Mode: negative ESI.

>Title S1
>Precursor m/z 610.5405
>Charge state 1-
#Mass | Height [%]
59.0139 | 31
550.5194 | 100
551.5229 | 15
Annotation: Neutral losses: C2H4O2 to 550.5194. Candidate ion formulas, none certain: C37H72NO5- (score 0.84, explains 44%). If right, neutral C35H69NO3, [M+CH3COO]-. If C37H72NO5-: fragment formulas: 550.5194 C35H68NO3-, 59.0139 C2H3O2-. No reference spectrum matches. tR 10.2 min. Collision energy 20.

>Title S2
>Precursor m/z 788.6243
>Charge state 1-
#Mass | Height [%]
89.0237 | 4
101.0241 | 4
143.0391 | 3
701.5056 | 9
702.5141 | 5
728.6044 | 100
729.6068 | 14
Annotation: Probably HexCer 36:0;O2, C42H83NO8, as [M+CH3COO]-. tR 10.2 min. Collision energy 20.
Peaks:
728.6044: C42H82NO8- (loss of C2H4O2)
702.5141: C38H72NO10- (loss of C6H14)
101.0241: C4H5O3-
89.0237: C3H5O3-

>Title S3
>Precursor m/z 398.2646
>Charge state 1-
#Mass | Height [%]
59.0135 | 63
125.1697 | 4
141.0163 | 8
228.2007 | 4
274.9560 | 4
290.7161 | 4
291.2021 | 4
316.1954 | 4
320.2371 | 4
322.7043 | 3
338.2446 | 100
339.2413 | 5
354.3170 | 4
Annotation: Neutral losses: C2H4O2 to 338.2446. Small ions: 59.0135 C2H3O2-. Candidate ion formulas, none certain: C20H36N3O5- (score 0.23, explains 40%). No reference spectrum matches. tR 10.2 min. Collision energy 20.

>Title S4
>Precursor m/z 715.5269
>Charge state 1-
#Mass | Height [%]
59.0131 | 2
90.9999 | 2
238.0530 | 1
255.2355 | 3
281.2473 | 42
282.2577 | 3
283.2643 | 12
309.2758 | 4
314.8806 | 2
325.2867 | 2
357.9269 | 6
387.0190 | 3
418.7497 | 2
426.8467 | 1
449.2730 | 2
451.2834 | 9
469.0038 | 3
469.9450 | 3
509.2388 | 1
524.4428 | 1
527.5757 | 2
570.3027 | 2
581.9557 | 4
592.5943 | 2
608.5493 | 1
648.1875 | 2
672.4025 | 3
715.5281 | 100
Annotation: [M-H]- of C40H77O8P; probably CCCCCCCCC=CCCCCCCCC(=O)OC(COC(=O)CCCCCCCCCCCCCCCCC)COP(=O)(O)OC or a near isomer. tR 10.2 min. Collision energy 20.
Ranked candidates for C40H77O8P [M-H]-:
CCCCCCCCC=CCCCCCCCCCC(=O)OC(COC(=O)CCCCCCCCCCCCCCC)COP(=O)(O)OC: 0.16
CCCCCCCCC=CCCCCCCCC(=O)OC(COC(=O)CCCCCCCCCCCCCCC)COP(=O)(O)OCCC: 0.11
CCCCCCCCC=CCCCCCCCC(=O)OC(COC(=O)CCCCCCCCCCCCCCCCC)COP(=O)(O)OC: 0.07
CCCCCCCCC=CCCCCCCCC(=O)OC(COC(=O)CCCCCCCCCCCCCCCC)COP(=O)(O)OCC: 0.05
none of these: 0.61
Peaks:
715.5281: C40H76O8P- (precursor)
451.2834: C22H44O7P-
283.2643: C18H35O2-
281.2473: C18H33O2-
59.0131: C2H3O2-

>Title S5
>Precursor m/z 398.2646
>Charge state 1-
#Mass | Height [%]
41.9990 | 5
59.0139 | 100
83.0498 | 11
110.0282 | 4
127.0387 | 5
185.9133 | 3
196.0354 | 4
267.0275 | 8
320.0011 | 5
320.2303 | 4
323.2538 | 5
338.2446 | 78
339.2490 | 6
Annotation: Ion formula probably C20H36N3O5-. tR 10.3 min. Collision energy 20.
Peaks:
338.2446: C18H32N3O3- (loss of C2H4O2)
83.0498: C5H7O-
59.0139: C2H3O2-
41.9990: CNO-

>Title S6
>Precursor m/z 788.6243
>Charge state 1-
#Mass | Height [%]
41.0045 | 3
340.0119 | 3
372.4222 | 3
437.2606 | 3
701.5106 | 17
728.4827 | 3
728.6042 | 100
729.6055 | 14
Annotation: Composition C44H86NO10-; not identified further. This scan alone may not settle the call. tR 10.3 min. Collision energy 20.
Peaks:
728.6042: C42H82NO8- (loss of C2H4O2)

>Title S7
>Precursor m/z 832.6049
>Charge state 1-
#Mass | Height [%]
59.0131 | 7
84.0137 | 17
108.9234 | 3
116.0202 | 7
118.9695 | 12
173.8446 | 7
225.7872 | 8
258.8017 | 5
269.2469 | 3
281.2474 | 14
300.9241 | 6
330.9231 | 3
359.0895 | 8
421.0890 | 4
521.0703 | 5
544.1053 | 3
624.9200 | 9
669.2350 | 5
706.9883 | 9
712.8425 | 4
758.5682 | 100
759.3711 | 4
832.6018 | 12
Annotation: Tentatively the lipid PC 36:1 (C44H86NO8P, [M+HCOO]-). tR 10.3 min. Collision energy 20.
Peaks:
832.6018: C45H87NO10P- (precursor)
758.5682: C42H81NO8P- (loss of C3H6O2)
359.0895: C15H20O8P-
281.2474: C18H33O2-
59.0131: C2H3O2-

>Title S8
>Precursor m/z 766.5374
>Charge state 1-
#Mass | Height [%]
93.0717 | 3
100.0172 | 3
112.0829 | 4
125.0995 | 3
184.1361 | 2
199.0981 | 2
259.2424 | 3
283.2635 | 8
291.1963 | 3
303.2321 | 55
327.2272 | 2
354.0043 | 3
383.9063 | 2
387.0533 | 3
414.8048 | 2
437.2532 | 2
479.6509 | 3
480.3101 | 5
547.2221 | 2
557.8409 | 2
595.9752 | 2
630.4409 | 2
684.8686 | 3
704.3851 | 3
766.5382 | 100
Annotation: Probably PE 38:4, C43H78NO8P, as [M-H]-. tR 10.3 min. Collision energy 20.
Peaks:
766.5382: C43H77NO8P- (precursor)
480.3101: C23H47NO7P-
303.2321: C20H31O2-
291.1963: C18H27O3-
283.2635: C18H35O2-
259.2424: C19H31-
93.0717: C7H9-

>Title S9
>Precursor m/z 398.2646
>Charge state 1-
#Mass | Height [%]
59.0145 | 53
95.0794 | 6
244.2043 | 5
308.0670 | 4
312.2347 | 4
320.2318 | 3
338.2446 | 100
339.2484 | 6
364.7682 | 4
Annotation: Neutral losses: C2H4O2 to 338.2446. Small ions: 59.0145 C2H3O2-. Candidate ion formulas, none certain: C20H36N3O5- (score 0.24, explains 46%). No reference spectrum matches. tR 10.3 min. Collision energy 20.

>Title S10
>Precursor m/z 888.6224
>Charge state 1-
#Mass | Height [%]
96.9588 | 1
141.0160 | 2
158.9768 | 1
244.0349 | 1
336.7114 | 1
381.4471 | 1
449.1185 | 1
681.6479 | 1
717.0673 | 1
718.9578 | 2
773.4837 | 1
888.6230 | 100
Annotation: Ion formula probably C48H90NO11S-. tR 10.3 min. Collision energy 20.

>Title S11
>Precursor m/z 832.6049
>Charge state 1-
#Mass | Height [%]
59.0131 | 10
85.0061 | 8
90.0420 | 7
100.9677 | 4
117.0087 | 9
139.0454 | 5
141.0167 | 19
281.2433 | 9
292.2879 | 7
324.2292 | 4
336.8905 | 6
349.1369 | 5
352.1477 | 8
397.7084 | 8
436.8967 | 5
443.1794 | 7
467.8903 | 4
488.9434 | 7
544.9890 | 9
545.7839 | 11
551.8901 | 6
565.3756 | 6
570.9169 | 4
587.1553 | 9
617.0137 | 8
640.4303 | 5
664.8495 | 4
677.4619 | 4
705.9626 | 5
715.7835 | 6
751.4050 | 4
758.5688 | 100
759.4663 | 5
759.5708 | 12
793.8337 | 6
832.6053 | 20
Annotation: Ion formula probably C45H87NO10P-. Class: Glycerophospholipids. tR 10.4 min. Collision energy 20.
Peaks:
832.6053: C45H87NO10P- (precursor)
758.5688: C42H81NO8P- (loss of C3H6O2)
324.2292: C15H35NO4P-
85.0061: H6O3P-
59.0131: C2H3O2-

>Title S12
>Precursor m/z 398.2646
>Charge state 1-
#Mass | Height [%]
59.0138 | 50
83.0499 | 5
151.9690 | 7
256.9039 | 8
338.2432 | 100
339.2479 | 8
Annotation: Neutral losses: C2H4O2 to 338.2432. Small ions: 83.0499 C5H7O-, 59.0138 C2H3O2-. Candidate ion formulas, none certain: C20H36N3O5- (score 0.39, explains 45%). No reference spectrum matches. tR 10.4 min. Collision energy 20.

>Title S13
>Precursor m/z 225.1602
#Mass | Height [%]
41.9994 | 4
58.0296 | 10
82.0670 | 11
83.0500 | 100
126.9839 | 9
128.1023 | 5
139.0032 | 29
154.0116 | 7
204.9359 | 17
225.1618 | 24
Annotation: Likely formula C12H22N2O2 ([M-H]-, ion C12H21N2O2-). tR 10.4 min. Collision energy 20.
Ranked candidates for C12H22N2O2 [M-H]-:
1,8-diazacyclotetradeca-7,14-diene-7,14-diol, OC1=NCCCCCC(O)=NCCCCC1: 0.12
none of these: 0.88
Peaks:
225.1618: C12H21N2O2- (precursor)
83.0500: C5H7O- (loss of C7H14N2O)
82.0670: C5H8N- (loss of C7H13NO2)
58.0296: C2H4NO- (loss of C10H17NO)
41.9994: CNO- (loss of C11H21NO)

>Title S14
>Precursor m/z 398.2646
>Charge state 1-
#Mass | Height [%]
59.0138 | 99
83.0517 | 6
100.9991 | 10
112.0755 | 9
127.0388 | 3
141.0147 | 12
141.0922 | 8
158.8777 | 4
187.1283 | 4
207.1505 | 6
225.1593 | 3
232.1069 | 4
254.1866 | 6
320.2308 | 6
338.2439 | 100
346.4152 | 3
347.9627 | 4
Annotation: Ion formula probably C20H36N3O5-. This scan alone may not settle the call. tR 10.5 min. Collision energy 20.
Peaks:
338.2439: C18H32N3O3- (loss of C2H4O2)
254.1866: C13H24N3O2- (loss of C7H12O3)
207.1505: C12H19N2O- (loss of C8H17NO4)
141.0922: C8H13O2-
100.9991: C2HN2O3-
59.0138: C2H3O2-

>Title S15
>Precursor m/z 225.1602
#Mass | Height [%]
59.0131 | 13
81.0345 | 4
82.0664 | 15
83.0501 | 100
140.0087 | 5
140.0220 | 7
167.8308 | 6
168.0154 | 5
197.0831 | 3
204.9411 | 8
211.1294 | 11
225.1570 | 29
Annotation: Likely formula C12H22N2O2 ([M-H]-, ion C12H21N2O2-). tR 10.5 min. Collision energy 20.
Peaks:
83.0501: C5H7O- (loss of C7H14N2O)
82.0664: C5H8N- (loss of C7H13NO2)
81.0345: C5H5O- (loss of C7H16N2O)
59.0131: C2H3O2- (loss of C10H18N2)

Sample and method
Species named by the depositors: Mesocricetus auratus
Acquired on: Agilent 6545 QTOF
Preparation in this study: Right brain hemisphere snap-frozen, lipids extracted at CEMBIO; reversed-phase UHPLC (Poroshell 120 EC-C18) with Agilent 6545 QTOF-MS, positive and negative ESI, iterative MS/MS.
Sample: material: Brain; chromatography: Reversed phase; Agilent InfinityLab Poroshell 120 EC-C18 (100 x 3mm,2.7um)
Dataset: Advanced Lipidomics Using UHPLC-ESI-QTOF-MS/MS Reveals Novel Lipids in Hibernating Syrian Hamsters
